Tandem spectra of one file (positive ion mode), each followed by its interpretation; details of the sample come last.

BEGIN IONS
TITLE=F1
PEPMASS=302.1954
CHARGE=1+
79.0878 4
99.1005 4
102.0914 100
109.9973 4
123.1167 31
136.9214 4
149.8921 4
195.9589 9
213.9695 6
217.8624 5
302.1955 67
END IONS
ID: Best ion formula, uncertain: C15H28NO5+. (p = 0.84). Eluted at 0.7 min.
Structure candidates for C15H27NO5 [M+H]+, most likely first: CC1(C)CC(OC(=O)CCC(=O)O)CC(C)(C)N1CCO (10%) | CC(O)N1C(C)(C)CC(OC(=O)CCC(=O)O)CC1(C)C (3%) | other (87%)
Peaks: 102.0914: C5H12NO+ | 123.1167: C9H15+ | 302.1955: C15H28NO5+ (precursor)

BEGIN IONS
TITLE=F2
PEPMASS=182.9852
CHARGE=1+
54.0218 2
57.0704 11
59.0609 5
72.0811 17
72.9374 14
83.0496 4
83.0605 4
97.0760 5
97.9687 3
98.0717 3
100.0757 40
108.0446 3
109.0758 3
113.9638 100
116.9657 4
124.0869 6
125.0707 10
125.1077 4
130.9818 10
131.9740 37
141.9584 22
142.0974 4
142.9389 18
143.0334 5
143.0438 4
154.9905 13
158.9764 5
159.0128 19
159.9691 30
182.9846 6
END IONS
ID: Likely inorganic or metal-containing ion. A better scan would help confirm this. (p = 0.78). Eluted at 0.6 min.

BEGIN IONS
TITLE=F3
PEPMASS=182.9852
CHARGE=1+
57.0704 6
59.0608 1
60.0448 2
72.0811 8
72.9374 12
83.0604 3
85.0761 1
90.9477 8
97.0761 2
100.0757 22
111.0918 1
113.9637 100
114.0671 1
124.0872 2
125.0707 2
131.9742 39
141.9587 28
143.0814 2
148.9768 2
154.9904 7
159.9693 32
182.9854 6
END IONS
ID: Likely inorganic or metal-containing ion. (p = 0.80). Eluted at 0.2 min.

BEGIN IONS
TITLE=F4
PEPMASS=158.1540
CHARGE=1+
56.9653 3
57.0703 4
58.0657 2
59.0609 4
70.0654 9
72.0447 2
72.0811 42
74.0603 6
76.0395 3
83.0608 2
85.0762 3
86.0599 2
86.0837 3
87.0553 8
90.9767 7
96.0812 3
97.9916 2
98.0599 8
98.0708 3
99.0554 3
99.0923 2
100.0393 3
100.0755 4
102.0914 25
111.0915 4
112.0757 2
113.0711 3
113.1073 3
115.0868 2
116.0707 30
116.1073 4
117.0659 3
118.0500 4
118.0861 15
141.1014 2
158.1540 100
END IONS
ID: C9H20NO+; most likely C9H19NO as [M+H]+. No structure assigned. (p = 0.78). Eluted at 0.2 min.
Peaks: 57.0703: C4H9+ | 58.0657: C3H8N+ | 70.0654: C4H8N+ loss of C5H12O | 72.0447: C3H6NO+ loss of C6H14 | 72.0811: C4H10N+ loss of C5H10O | 74.0603: C3H8NO+ loss of C6H12 | 86.0599: C4H8NO+ loss of C5H12 | 96.0812: C6H10N+ loss of C3H10O | 100.0755: C5H10NO+ loss of C4H10 | 102.0914: C5H12NO+ loss of C4H8 | 116.1073: C6H14NO+ loss of C3H6 | 158.1540: C9H20NO+ (precursor)

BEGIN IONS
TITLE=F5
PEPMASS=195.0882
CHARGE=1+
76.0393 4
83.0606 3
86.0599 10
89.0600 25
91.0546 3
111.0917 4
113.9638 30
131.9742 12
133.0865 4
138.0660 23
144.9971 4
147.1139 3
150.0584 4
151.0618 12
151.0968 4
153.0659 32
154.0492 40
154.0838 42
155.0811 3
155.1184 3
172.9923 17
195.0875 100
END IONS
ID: Low-mass fragments fit 153.0659 C7H9N2O2+, 138.0660 C6H8N3O+, 133.0865 C6H13O3+, 111.0917 C6H11N2+, 91.0546 C7H7+, 89.0600 C4H9O2+, 86.0599 C4H8NO+, 83.0606 C4H7N2+, 76.0393 C2H6NO2+. Eluted at 0.4 min.

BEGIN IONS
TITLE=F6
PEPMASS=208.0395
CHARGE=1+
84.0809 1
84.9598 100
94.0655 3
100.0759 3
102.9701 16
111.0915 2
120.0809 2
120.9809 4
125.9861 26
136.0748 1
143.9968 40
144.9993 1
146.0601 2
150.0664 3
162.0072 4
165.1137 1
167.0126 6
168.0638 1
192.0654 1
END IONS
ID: Probably not a sample metabolite as such: calcium adduct ion, CaC7H10N3O2+. (p = 0.80). Eluted at 0.4 min.

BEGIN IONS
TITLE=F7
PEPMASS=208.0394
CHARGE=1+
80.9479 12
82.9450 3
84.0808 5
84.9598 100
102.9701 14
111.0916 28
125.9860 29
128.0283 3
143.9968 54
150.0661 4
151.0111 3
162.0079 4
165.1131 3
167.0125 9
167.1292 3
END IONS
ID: Probably not a sample metabolite as such: calcium adduct ion, CaC7H10N3O2+. (p = 0.60). Eluted at 0.2 min.

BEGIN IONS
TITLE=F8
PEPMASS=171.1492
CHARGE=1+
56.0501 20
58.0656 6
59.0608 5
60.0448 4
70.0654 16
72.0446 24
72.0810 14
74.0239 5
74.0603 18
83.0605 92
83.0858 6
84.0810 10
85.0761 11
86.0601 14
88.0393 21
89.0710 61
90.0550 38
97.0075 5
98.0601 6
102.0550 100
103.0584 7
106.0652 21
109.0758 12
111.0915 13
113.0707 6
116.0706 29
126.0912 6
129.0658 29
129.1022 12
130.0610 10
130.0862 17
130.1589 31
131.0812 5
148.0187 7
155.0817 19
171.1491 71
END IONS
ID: C9H19N2O+; most likely C9H18N2O as [M+H]+. No structure assigned. A better scan would help confirm this. (p = 0.85). Eluted at 0.6 min.
Peaks: 56.0501: C3H6N+ | 58.0656: C3H8N+ | 59.0608: C2H7N2+ | 60.0448: C2H6NO+ | 70.0654: C4H8N+ | 72.0446: C3H6NO+ loss of C6H13N | 72.0810: C4H10N+ loss of C5H9NO | 74.0603: C3H8NO+ loss of C6H11N | 83.0605: C4H7N2+ loss of C5H12O | 83.0858: C6H11+ loss of C3H8N2O | 84.0810: C5H10N+ loss of C4H9NO | 85.0761: C4H9N2+ loss of C5H10O | 86.0601: C4H8NO+ loss of C5H11N | 89.0710: C3H9N2O+ loss of C6H10 | 98.0601: C5H8NO+ loss of C4H11N | 109.0758: C6H9N2+ loss of C3H10O | 111.0915: C6H11N2+ loss of C3H8O | 113.0707: C5H9N2O+ loss of C4H10 | 126.0912: C7H12NO+ loss of C2H7N | 129.1022: C6H13N2O+ loss of C3H6 | 171.1491: C9H19N2O+ (precursor)

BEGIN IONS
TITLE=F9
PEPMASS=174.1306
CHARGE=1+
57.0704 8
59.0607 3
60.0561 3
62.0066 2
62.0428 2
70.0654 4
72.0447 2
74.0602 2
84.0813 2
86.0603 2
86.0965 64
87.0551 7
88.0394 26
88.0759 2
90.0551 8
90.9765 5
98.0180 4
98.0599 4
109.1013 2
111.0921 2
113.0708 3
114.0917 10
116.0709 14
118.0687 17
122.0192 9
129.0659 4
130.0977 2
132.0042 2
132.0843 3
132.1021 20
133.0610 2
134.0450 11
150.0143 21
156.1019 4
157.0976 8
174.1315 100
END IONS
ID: Best ion formula, uncertain: C9H20NS+. A better scan would help confirm this. Eluted at 0.6 min.

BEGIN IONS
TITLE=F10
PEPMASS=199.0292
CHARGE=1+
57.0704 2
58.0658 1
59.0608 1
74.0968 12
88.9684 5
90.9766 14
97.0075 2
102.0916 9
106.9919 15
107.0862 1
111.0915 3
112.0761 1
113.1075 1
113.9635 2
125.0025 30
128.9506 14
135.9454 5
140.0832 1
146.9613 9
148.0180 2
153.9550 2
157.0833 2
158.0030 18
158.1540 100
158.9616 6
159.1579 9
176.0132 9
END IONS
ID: Probably not a sample metabolite as such: iron adduct ion, FeC7H13NO2+. A better scan would help confirm this. (p = 0.95). Eluted at 0.6 min.

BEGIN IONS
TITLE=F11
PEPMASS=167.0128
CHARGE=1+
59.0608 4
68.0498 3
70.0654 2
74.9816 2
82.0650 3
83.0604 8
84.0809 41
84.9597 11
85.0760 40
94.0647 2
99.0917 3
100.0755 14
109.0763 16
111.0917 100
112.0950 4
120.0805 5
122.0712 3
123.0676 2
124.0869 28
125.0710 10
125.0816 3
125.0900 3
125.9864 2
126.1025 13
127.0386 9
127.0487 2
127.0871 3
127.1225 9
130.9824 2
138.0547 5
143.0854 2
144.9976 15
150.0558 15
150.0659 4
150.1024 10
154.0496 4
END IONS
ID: Likely inorganic or metal-containing ion. A better scan would help confirm this. (p = 0.77). Eluted at 0.4 min.

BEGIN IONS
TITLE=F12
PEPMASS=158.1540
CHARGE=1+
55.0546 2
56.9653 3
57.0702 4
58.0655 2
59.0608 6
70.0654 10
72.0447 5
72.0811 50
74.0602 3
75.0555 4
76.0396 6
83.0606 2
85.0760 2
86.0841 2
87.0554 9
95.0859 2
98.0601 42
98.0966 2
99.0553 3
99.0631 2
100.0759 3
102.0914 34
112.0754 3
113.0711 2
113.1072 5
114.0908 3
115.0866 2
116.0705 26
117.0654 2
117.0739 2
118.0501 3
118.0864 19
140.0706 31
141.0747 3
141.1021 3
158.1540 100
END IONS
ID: C9H20NO+; most likely C9H19NO as [M+H]+. No structure assigned. Eluted at 0.6 min.

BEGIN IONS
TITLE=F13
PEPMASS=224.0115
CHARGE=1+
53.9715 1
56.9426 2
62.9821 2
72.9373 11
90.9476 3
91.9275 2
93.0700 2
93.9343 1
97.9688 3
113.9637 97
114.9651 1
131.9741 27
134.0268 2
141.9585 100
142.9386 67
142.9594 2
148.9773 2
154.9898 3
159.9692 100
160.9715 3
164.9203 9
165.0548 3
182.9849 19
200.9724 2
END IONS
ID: Likely inorganic or metal-containing ion. (p = 0.80). Eluted at 0.2 min.

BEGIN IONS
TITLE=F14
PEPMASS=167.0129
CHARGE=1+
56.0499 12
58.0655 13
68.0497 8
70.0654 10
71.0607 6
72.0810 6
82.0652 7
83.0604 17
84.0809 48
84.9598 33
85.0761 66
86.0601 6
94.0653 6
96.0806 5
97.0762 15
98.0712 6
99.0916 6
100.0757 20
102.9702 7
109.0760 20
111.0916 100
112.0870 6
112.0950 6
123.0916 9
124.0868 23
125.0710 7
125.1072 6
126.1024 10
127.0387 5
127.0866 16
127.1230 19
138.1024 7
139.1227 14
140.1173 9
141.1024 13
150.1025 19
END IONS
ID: Low-mass fragments fit 71.0607 C3H7N2+. Eluted at 0.1 min.

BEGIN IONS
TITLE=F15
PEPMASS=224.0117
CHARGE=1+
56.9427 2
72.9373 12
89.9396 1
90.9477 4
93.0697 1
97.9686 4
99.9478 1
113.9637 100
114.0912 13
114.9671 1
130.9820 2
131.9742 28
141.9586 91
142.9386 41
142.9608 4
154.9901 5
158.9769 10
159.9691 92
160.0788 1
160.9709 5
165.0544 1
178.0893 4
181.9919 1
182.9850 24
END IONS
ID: Likely inorganic or metal-containing ion. (p = 0.80). Eluted at 0.6 min.

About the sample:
Species: Rattus norvegicus
MS platform: Q Exactive
Preparation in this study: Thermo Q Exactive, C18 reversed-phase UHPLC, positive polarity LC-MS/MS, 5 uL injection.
Material: plasma
Method: C18 RP-UHPLC, Q Exactive, positive mode
Repository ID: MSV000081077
